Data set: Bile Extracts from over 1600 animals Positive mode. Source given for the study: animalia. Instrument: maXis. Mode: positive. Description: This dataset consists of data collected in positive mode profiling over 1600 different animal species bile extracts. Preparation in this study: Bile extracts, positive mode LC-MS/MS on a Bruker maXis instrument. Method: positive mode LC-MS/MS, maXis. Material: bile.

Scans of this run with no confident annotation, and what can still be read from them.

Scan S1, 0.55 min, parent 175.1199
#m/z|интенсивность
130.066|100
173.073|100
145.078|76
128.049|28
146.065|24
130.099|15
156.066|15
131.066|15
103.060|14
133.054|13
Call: Neutral losses: CH3NO to 130.099. Formula: undetermined. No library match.

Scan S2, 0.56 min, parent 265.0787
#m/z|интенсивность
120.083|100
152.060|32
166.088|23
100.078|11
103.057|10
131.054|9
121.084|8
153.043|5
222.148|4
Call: Ion formula probably C10H14N2NaO5+. Another ion of the same compound would help confirm this. Much of the strong signal is not assigned to this ion.

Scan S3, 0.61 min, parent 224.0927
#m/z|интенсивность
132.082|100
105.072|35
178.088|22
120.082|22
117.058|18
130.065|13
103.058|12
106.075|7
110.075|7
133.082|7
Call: Ion formula probably C11H14NO4+. Much of the strong signal is not assigned to this ion.

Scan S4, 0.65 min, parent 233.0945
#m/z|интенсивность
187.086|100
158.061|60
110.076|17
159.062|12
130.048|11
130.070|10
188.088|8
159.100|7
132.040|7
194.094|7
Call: Formula: undetermined. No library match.

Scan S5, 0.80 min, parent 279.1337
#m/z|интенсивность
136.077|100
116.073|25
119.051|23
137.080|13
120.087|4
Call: Ion C14H19N2O4+, likely [M+H]+ of C14H18N2O4; structure open. Class: Carboxylic acids and derivatives. This scan alone may not settle the call.
Fragment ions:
  136.077 C8H10NO+

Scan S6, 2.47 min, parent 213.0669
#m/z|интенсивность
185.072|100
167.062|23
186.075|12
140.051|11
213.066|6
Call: Neutral losses: CH2O2 to 167.062. Candidate ion formulas, none certain: C12H9N2O2+ (score 0.58, explains 63%); C10H14O3P+ (score 0.11, explains 64%). Top candidate: [M+H]+ of C12H8N2O2. If C12H9N2O2+: peaks explained: 185.072 C11H9N2O+, 167.062 C11H7N2+. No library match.

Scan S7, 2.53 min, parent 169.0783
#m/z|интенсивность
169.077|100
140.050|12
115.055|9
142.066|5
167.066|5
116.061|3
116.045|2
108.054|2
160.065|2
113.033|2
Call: Ion C11H9N2+, likely [M+H]+ of C11H8N2; structure open.
Fragment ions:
  115.055 C9H7+ (loss of C2H2N2)
  140.050 C10H6N+ (loss of CH3N)
  142.066 C10H8N+ (loss of HCN)
  169.077 precursor

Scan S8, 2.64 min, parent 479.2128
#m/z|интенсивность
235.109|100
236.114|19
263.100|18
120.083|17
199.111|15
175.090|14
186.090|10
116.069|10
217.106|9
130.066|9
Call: Ion C22H31N4O8+, likely [M+H]+ of C22H30N4O8; structure open. This scan alone may not settle the call.
Structure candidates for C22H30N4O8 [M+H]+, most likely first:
  CC(O)C(NC(=O)C(Cc1ccccc1)NC(=O)C(N)CC(=O)O)C(=O)N1CCCC1C(=O)O (in silico) 0.17
  not listed 0.83
Fragment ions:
  130.066 C9H8N+
  199.111 C14H15O+
  217.106 C10H17O5+
  235.109 C12H15N2O3+
